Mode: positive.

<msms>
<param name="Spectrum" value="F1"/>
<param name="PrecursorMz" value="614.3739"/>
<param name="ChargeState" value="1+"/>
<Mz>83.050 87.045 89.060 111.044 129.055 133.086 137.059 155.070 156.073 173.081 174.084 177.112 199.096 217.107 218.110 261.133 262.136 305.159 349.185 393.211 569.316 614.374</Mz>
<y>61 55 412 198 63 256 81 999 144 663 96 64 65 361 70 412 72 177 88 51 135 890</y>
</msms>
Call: Losses from the precursor: C2H7N to 569.316. Fragments with one fitting formula: 89.060 C4H9O2+, 87.045 C4H7O2+. Possible markers: 89.060 (polyethylene glycol unit). Formula: undetermined. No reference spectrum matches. Observed at 3.6 min.

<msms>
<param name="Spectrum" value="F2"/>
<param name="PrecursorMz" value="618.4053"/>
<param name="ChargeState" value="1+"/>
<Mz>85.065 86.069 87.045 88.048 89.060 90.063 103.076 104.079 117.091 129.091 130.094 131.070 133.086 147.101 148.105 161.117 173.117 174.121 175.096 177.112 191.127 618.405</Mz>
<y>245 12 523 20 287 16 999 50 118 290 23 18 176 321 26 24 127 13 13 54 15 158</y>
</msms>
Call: Tentatively C=CCOCCOCCOCCOCCOCCOCCOCCOCCOCCOCCOCCOCCOC (C28H56O13, [M+NH4]+). Likely class: Organooxygen compounds. Observed at 3.6 min.
Peak formulas, by exact mass: 618.405: C28H60NO13+ precursor; 177.112: C8H17O4+; 173.117: C9H17O3+; 147.101: C7H15O3+; 129.091: C7H13O2+; 117.091: C6H13O2+; 103.076: C5H11O2+; 89.060: C4H9O2+; 87.045: C4H7O2+; 85.065: C5H9O+
Structure candidates for C28H56O13 [M+NH4]+, most likely first: C=CCOCCOCCOCCOCCOCCOCCOCCOCCOCCOCCOCCOCCOC 0.58; COCCOCCOCCOCCOCCOCCOCCOCCOCCOCCOCCOC1CCCCO1 0.05; C=COCCCOCCOCCOCCOCCOCCOCCOCCOCCOCCOCCOCCOC 0.03; not listed 0.34

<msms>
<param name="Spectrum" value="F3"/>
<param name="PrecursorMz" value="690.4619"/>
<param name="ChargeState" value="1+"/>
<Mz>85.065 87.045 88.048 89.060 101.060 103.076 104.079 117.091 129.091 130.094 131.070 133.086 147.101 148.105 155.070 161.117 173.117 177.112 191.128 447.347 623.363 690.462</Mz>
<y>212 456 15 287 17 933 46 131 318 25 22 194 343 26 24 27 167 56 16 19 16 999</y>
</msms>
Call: Tentative composition C32H68NO14+. Observed at 3.7 min.
Peak formulas, by exact mass: 690.462: C32H68NO14+ precursor; 177.112: C8H17O4+; 173.117: C9H17O3+; 147.101: C7H15O3+; 129.091: C7H13O2+; 117.091: C6H13O2+; 103.076: C5H11O2+; 89.060: C4H9O2+; 87.045: C4H7O2+; 85.065: C5H9O+

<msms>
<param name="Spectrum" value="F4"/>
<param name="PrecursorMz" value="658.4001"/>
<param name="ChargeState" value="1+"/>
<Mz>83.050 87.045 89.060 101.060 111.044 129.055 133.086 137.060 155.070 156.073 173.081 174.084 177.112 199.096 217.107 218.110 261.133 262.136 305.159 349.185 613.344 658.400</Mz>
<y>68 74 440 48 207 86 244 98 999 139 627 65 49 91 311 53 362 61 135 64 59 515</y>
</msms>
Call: Tentative composition C30H60NO14+. Observed at 3.6 min.
Peak formulas, by exact mass: 658.400: C30H60NO14+ precursor; 613.344: C28H53O14+ (loss of C2H7N); 349.185: C16H29O8+; 305.159: C14H25O7+; 261.133: C12H21O6+; 217.107: C10H17O5+; 199.096: C10H15O4+; 177.112: C8H17O4+; 137.060: C8H9O2+; 129.055: C6H9O3+; 111.044: C6H7O2+; 101.060: C5H9O2+; 89.060: C4H9O2+; 87.045: C4H7O2+; 83.050: C5H7O+

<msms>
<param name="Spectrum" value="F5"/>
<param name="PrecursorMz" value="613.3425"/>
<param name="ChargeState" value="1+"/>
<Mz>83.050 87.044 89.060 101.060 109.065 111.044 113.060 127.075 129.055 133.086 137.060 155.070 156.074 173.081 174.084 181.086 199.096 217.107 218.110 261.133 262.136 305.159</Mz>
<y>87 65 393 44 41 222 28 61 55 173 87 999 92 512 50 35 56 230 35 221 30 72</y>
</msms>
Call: Tentative composition C28H53O14+. Observed at 3.6 min.
Peak formulas, by exact mass: 305.159: C14H25O7+; 261.133: C12H21O6+; 217.107: C10H17O5+; 199.096: C10H15O4+; 137.060: C8H9O2+; 129.055: C6H9O3+; 127.075: C7H11O2+; 111.044: C6H7O2+; 109.065: C7H9O+; 101.060: C5H9O2+; 89.060: C4H9O2+; 87.044: C4H7O2+; 83.050: C5H7O+

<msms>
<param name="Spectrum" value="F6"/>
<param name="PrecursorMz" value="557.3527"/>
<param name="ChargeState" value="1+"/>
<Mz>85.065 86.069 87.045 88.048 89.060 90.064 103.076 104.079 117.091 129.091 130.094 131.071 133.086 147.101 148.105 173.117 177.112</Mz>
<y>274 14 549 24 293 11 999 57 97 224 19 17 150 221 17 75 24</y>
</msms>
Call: Tentatively C=CCOCCOCCOCCOCCOCCOCCOCCOCCOCCOCCOCCOC (C26H52O12, [M+H]+). Likely class: Organooxygen compounds. Observed at 3.6 min.
Peak formulas, by exact mass: 173.117: C9H17O3+; 147.101: C7H15O3+; 129.091: C7H13O2+; 117.091: C6H13O2+; 103.076: C5H11O2+; 89.060: C4H9O2+; 87.045: C4H7O2+; 85.065: C5H9O+
Structure candidates for C26H52O12 [M+H]+, most likely first: C=CCOCCOCCOCCOCCOCCOCCOCCOCCOCCOCCOCCOC 0.61; COCCOCCOCCOCCOCCOCCOCCOCCOCCOCCOC1CCCCO1 0.06; C=COCCCOCCOCCOCCOCCOCCOCCOCCOCCOCCOCCOC 0.03; not listed 0.30

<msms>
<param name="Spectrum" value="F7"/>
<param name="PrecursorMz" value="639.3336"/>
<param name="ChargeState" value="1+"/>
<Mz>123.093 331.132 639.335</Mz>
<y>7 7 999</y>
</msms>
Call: Likely formula C28H56O13 ([M+K]+, ion C28H56KO13+). This ion alone may not settle the call. Observed at 3.6 min.

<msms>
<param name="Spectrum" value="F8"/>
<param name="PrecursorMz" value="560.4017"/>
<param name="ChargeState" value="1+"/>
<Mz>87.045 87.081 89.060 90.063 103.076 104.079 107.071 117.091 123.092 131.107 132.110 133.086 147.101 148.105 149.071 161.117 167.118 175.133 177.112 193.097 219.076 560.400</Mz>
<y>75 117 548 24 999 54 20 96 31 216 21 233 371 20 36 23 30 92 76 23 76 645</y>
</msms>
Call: Tentative composition C26H58NO11+. Observed at 3.6 min.
Peak formulas, by exact mass: 560.400: C26H58NO11+ precursor; 177.112: C8H17O4+; 175.133: C9H19O3+; 147.101: C7H15O3+; 131.107: C7H15O2+; 117.091: C6H13O2+; 103.076: C5H11O2+; 89.060: C4H9O2+; 87.081: C5H11O+; 87.045: C4H7O2+

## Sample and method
Species: Homo sapiens
Instrument: Q Exactive
Study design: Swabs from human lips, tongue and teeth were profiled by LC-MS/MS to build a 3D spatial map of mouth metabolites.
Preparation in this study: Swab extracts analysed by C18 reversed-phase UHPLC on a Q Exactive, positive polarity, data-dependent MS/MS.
Method: C18 RP-UHPLC, Q Exactive, positive mode
Material: mouth swab
Study: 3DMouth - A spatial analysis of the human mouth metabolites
